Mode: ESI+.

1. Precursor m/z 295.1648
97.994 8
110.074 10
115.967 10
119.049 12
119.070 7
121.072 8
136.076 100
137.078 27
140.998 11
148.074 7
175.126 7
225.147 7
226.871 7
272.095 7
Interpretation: Ion C15H23N2O4+, likely [M+H]+ of C15H22N2O4; structure open. Class: Carboxylic acids and derivatives. (p = 0.79). Observed at 1.6 min.

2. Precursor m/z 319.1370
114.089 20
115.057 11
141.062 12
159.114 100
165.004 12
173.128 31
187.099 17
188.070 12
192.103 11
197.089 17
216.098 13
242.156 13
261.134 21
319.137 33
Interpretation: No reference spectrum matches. No formula scored well. Observed at 2.1 min.

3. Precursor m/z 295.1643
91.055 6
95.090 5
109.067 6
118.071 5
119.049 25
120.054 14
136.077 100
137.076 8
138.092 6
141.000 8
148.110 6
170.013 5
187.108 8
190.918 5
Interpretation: Ion C15H23N2O4+, likely [M+H]+ of C15H22N2O4; structure open. Class: Carboxylic acids and derivatives. (p = 0.87). Observed at 2.3 min.

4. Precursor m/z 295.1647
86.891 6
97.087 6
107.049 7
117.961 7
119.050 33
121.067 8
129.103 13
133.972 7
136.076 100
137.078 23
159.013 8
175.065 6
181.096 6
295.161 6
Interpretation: Ion C15H23N2O4+, likely [M+H]+ of C15H22N2O4; structure open. (p = 0.85). Observed at 2.3 min.

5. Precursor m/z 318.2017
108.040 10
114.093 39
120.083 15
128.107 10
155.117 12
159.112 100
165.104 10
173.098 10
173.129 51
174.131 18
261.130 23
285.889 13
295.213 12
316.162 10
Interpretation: Best ion formula, uncertain: C14H28N3O5+. A better scan would help confirm this. (p = 0.86). Observed at 2.4 min.
Possible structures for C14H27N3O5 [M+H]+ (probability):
  12% Ser-Val-Leu, CC(C)CC(NC(=O)C(NC(=O)C(N)CO)C(C)C)C(=O)O
  10% Ser-Val-Ile, CCC(C)C(NC(=O)C(NC(=O)C(N)CO)C(C)C)C(=O)O
  3% CC(C)CC(NC(=O)C(NC(=O)C(O)CN)C(C)C)C(=O)O
  75% something else

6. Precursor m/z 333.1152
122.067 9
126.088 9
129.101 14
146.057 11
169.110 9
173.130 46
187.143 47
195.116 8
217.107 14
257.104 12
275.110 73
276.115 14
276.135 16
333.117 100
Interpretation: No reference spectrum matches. Candidate ion formulas, none certain: C12H22N4O3PS+ (score 0.16, explains 93%). Observed at 2.4 min.

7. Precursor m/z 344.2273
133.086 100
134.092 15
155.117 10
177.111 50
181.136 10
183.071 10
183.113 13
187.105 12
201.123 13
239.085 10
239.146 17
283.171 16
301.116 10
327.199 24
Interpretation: Tentatively heptaethylene glycol, OCCOCCOCCOCCOCCOCCOCCO (C14H30O8, [M+NH4]+). (p = 0.55). Observed at 2.8 min.
Possible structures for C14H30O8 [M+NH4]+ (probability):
  55% heptaethylene glycol, OCCOCCOCCOCCOCCOCCOCCO
  45% something else

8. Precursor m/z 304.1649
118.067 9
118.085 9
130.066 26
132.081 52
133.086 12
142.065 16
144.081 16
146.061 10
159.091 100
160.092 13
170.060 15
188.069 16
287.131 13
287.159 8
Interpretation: [M+H]+ of C16H21N3O3; a weak lead is tryptophylvaline, CC(C)C(NC(=O)C(N)Cc1c[nH]c2ccccc12)C(=O)O or something close to it. Class: Carboxylic acids and derivatives. (p = 0.67). Observed at 2.9 min.
Possible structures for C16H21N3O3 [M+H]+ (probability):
  67% tryptophylvaline, CC(C)C(NC(=O)C(N)Cc1c[nH]c2ccccc12)C(=O)O
  33% something else

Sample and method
Source: Homo sapiens
Mass spectrometer: maXis
Study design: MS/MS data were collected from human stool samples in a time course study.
Method: maXis instrument, MS/MS
Material: stool
Dataset: Human Stool Study from Human Stool
Tags: Human, Time Course, Stool
